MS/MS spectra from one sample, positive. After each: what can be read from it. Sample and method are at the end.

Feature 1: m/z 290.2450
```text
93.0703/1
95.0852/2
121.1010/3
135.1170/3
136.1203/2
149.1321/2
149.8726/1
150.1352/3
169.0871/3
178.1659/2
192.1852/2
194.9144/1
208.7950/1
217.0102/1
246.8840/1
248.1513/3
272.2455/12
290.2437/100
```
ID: Low-mass fragments fit 95.0852 C7H11+. No formula scored well. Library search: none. Retention time: 23.9 min.

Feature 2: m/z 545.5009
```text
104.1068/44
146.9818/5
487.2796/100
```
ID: Ion formula probably C33H66N2NaO2+. Another ion of the same compound would help confirm this. Some main peaks are unassigned, so the spectrum may be mixed. Retention time: 24.0 min.

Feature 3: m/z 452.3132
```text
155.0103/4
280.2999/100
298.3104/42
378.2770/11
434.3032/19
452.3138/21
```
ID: Tentatively the lipid LPE O-17:1 (C22H46NO6P, [M+H]+). A better scan would help confirm this. Confidence 0.60. Retention time: 24.2 min.
Peak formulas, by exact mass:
- 155.0103 C3H8O5P+
- 280.2999 C19H38N+
- 298.3104 C19H40NO+
- 378.2770 C19H41NO4P+
- 434.3032 C22H45NO5P+
- 452.3138 C22H47NO6P+ precursor

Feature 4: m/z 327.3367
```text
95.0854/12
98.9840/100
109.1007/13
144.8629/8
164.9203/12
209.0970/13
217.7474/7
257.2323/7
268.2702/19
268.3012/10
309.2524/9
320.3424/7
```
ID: Ion formula probably C20H43N2O+. Another ion of the same compound would help confirm this. Retention time: 24.3 min.

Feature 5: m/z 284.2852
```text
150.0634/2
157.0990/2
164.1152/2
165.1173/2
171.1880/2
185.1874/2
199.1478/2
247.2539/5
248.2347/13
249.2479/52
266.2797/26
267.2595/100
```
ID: Losses from the precursor: NH3 to 267.2595, H2O + NH3 to 249.2479. No formula scored well. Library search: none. Retention time: 24.4 min.

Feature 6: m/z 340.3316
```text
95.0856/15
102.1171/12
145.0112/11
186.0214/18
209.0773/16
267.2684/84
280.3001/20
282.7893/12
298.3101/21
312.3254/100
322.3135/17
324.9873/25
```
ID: Tentative formulas, best first: C20H42N3O+ (score 0.64, explains 61%). Top candidate: [M+H]+ of C20H41N3O. If C20H42N3O+: fragment formulas: 298.3101 C19H40NO+, 280.3001 C19H38N+, 267.2684 C18H35O+, 95.0856 C7H11+. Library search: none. Retention time: 24.5 min.

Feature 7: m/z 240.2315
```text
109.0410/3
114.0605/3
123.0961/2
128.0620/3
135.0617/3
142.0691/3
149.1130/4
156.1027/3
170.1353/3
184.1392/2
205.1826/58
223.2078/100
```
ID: Ion formula probably C15H30NO+. A better scan would help confirm this. Retention time: 24.6 min.

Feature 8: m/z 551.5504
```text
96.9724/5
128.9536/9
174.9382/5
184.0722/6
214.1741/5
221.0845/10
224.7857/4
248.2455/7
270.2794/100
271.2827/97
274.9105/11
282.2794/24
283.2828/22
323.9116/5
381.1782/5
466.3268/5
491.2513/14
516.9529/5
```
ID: Ion formula probably C35H71N2O2+. Some main peaks are unassigned, so the spectrum may be mixed. Retention time: 25.1 min.

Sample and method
Sample origin: Homo sapiens
Instrument: LTQ Orbitrap Velos
Time: 3 hours
Material: Calu-3 2B4 cells
Treatment: MERS-CoV expressing RFP infection
Method: lipidomics, positive mode
Dataset: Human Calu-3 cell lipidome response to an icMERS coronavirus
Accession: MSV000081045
